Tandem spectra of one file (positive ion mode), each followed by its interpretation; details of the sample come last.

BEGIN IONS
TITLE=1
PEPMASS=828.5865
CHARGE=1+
71.086 10 C5H11+
85.102 9 C6H13+
86.097 5 C5H12N+
91.950 8
120.966 12
145.999 5
164.009 19
184.074 100
687.573 14 C42H80KO4+
785.543 12
END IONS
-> Ion formula probably C44H88KNO8P+. Another ion of the same compound would help confirm this. tR 880 s. Energy setting: 27.5.

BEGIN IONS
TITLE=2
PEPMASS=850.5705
86.097 4 C5H12N+
184.074 100
850.567 4 precursor
END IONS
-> Likely the lipid PC 38:3 (C46H86NO8P, [M+K]+). Another ion of the same compound would help confirm this. The spectrum may be mixed. tR 880 s. Energy setting: 27.5.

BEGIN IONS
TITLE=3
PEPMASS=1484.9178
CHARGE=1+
144.066 28 C6H10NO3+
186.077 52 C8H12NO4+
204.087 100 C8H14NO5+
216.769 23
221.279 20
226.122 19 C12H18O4+•
264.269 80 C18H34N+
327.324 24
400.901 23
676.307 23
END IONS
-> [M+H]+ of C73H133N3O27; a weak lead is CCCCCCCCCCCCCC=CC(O)C(COC1OC(CO)C(OC2OC(CO)C(OC3OC(CO)C(O)C(O)C3NC(C)=O)C(OC3(C(=O)O)CC(O)C(NC(=O)CO)C(C(O)C(O)CO)O3)C2O)C(O)C1O)NC(=O)CCCCCCCCCCCCCCCCCCCCCCC or something close to it. This scan alone may not settle the call. tR 880 s. Energy setting: 27.5.
Possible structures for C73H133N3O27 [M+H]+ (probability): CCCCCCCCCCCCCC=CC(O)C(COC1OC(CO)C(OC2OC(CO)C(OC3OC(CO)C(O)C(O)C3NC(C)=O)C(OC3(C(=O)O)CC(O)C(NC(=O)CO)C(C(O)C(O)CO)O3)C2O)C(O)C1O)NC(=O)CCCCCCCCCCCCCCCCCCCCCCC 0.51; none of these 0.49

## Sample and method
Acquired on: Thermo Q Exactive Orbitrap
Run type: pooled QC
Sample metadata: material: Blood (plasma); chromatography: Reversed phase; Thermo Acclaim C30 (150 x 2.1mm,3um)
Dataset: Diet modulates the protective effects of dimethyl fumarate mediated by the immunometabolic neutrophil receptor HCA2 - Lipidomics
